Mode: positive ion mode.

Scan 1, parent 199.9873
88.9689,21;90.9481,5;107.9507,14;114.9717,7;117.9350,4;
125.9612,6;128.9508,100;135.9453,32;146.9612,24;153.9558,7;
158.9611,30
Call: Likely inorganic or metal-containing ion. Confidence 0.80. It comes off at 113 s.

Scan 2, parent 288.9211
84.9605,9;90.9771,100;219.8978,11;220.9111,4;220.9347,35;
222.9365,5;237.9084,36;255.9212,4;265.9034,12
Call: Likely inorganic or metal-containing ion. Confidence 0.80. It comes off at 138 s.

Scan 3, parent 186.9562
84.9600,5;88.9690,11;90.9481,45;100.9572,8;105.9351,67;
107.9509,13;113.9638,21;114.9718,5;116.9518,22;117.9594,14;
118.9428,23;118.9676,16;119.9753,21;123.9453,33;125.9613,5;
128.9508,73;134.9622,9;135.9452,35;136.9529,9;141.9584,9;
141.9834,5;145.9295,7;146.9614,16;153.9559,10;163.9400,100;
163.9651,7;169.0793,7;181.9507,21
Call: Likely inorganic or metal-containing ion. Confidence 0.80. It comes off at 116 s.

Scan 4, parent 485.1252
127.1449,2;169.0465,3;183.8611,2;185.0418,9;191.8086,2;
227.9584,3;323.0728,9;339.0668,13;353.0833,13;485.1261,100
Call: Tentative composition C19H26NaO13+. This scan alone may not settle the call. It comes off at 150 s.

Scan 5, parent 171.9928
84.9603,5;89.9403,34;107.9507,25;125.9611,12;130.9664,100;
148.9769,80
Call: Likely inorganic or metal-containing ion. Confidence 0.80. It comes off at 129 s.

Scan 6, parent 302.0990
194.9410,6;206.8872,5;219.8975,6;237.9082,18;240.0992,25 C13H15NNaO2+ (CH2O3 lost);
258.1099,100 C13H17NNaO3+ (CO2 lost)
Call: Ion C14H17NNaO5+, likely [M+Na]+ of C14H17NO5; structure open. Confidence 0.72. It comes off at 116 s.

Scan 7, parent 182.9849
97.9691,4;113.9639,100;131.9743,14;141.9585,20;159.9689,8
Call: Likely inorganic or metal-containing ion. Confidence 0.80. It comes off at 109 s.

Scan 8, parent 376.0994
185.0418,15 C6H10NaO5+;196.0368,100 C10H7NNaO2+;226.0478,5 C11H9NNaO3+;302.0991,7;358.0895,83 C16H17NNaO7+ (H2O lost)
Call: Tentative composition C16H19NNaO8+. Confidence 0.60. It comes off at 141 s.
Structure candidates for C16H19NO8 [M+Na]+, most likely first: O=C(O)C(O)c1cn(C2OC(CO)C(O)C(O)C2O)c2ccccc12 (in silico), p=16% | something else, p=84%

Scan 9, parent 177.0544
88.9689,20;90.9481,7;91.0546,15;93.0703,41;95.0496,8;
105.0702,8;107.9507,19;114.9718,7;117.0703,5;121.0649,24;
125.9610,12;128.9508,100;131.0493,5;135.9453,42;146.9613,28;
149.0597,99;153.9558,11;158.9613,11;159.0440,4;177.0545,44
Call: Tentative composition C10H9O3+. Much of the strong signal is not assigned to this ion. It comes off at 150 s.

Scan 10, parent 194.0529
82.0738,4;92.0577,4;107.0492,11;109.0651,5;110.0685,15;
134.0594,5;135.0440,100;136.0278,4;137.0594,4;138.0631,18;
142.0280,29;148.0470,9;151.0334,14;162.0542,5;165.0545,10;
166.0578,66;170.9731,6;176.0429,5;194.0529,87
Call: Composition C10H9O4+; not identified further. What was isolated is the M+1 isotope of that ion. It comes off at 143 s.

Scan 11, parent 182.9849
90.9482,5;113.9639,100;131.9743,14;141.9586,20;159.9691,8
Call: Likely inorganic or metal-containing ion. Confidence 0.80. It comes off at 147 s.

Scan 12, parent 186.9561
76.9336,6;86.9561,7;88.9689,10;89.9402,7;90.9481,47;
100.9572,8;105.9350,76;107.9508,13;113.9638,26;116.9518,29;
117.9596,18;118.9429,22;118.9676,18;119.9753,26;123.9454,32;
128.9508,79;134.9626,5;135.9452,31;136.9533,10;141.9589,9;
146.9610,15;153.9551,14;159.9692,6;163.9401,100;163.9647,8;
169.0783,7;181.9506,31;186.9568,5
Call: Likely inorganic or metal-containing ion. Confidence 0.80. It comes off at 144 s.

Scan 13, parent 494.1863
83.0497,14 C5H7O+;85.0290,100 C4H5O2+;111.0442,9 C6H7O2+;129.0547,53 C6H9O3+;147.0650,9 C6H11O4+;
151.0391,11 C8H7O3+;169.0496,19 C8H9O4+
Call: Tentatively COc1cc(C(=O)O)ccc1OC1OC(CO)C(O)C(O)C1OC1OC(C)C(O)C(O)C1O or a related isomer (C20H28O13, [M+NH4]+). Class: Tannins. Confidence 0.53. It comes off at 149 s.

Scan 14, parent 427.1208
185.0416,2 C6H10NaO5+;197.0212,6;203.0523,6 C6H12NaO6+;215.0307,17;219.0616,4;
229.0471,10 C11H10NaO4+;247.0343,4;247.0576,36 C11H12NaO5+;251.1629,3;265.0678,2 C11H14NaO6+;
275.2060,2;363.1534,3;371.2888,2;377.0844,17;381.1153,4 C16H22NaO9+ (CH2O2 lost);
409.0627,3;409.1108,38 C17H22NaO10+ (H2O lost);427.1201,100 C17H24NaO11+ (precursor)
Call: Tentatively Theviridoside, COC(=O)C1=COC(OC2OC(CO)C(O)C(O)C2O)C2C(CO)=CCC12O or a related isomer (C17H24O11, [M+Na]+). Class: Prenol lipids. Confidence 0.65. It comes off at 151 s.
Structure candidates for C17H24O11 [M+Na]+, most likely first: Theviridoside, COC(=O)C1=COC(OC2OC(CO)C(O)C(O)C2O)C2C(CO)=CCC12O, p=17% | 5,9-epi-7,8-didehydropenstemoside, COC(=O)C1=COC(OC2OC(CO)C(O)C(O)C2O)C2C(C)=CC(O)C12O, p=5% | something else, p=78%

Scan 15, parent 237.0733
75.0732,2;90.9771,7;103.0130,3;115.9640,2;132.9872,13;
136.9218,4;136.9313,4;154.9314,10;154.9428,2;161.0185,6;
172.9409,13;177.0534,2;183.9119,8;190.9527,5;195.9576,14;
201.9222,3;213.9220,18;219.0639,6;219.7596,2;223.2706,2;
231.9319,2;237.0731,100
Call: Likely inorganic or metal-containing ion. Confidence 0.80. It comes off at 140 s.

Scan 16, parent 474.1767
188.0706,7 C11H10NO2+;202.0867,6 C12H12NO2+;218.0809,13 C12H12NO3+;219.0897,5;220.0967,7 C12H14NO3+;
232.0965,100 C13H14NO3+;233.1046,6;234.1123,48 C13H16NO3+;396.1448,5 C22H22NO6+ (C2H6O3 lost);424.1381,13;
456.1635,4;474.1758,59 C24H28NO9+ (precursor)
Call: Tentative composition C24H28NO9+. Confidence 0.53. It comes off at 145 s.

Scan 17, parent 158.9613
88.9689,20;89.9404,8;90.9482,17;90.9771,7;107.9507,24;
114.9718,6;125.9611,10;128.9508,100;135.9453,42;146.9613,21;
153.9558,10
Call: Likely inorganic or metal-containing ion. Confidence 0.80. It comes off at 120 s.

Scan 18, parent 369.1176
85.0289,5 C4H5O2+;91.0548,5 C7H7+;103.0546,9 C8H7+;121.0650,8 C8H9O+;131.0489,13 C9H7O+;
147.0440,8 C9H7O2+;149.0591,14 C9H9O2+;159.0439,61 C10H7O2+;163.0757,6 C10H11O2+;175.0385,21 C10H7O3+;
177.0546,22 C10H9O3+;189.0546,40 C11H9O3+;191.0701,100 C11H11O3+;195.0654,10 C10H11O4+;205.0501,6 C11H9O4+;
207.0649,74 C11H11O4+;209.0799,10;337.0920,5 C16H17O8+ (CH4O lost);351.1064,7;369.1169,53 C17H21O9+ (precursor)
Call: Tentative composition C17H21O9+. This scan alone may not settle the call. Confidence 0.76. It comes off at 149 s.

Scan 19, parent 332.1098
230.1175,9 C14H16NO2+;244.0938,6;248.1280,39 C14H18NO3+ (CHNaO3 lost);252.0992,43 C14H15NNaO2+ (CH4O4 lost);270.1099,100 C14H17NNaO3+ (CH2O3 lost);
288.0836,15;332.1096,11 C15H19NNaO6+ (precursor)
Call: Tentative composition C15H19NNaO6+. Confidence 0.60. It comes off at 143 s.

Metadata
Organism: Stachytarpheta cayennensis
Mass spectrometer: Q Exactive
Material: plant
Method: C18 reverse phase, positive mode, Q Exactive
Extract: methanol-water (4:1)
Latitude and longitude as deposited: 21.63 N, 158.04 W
Dataset: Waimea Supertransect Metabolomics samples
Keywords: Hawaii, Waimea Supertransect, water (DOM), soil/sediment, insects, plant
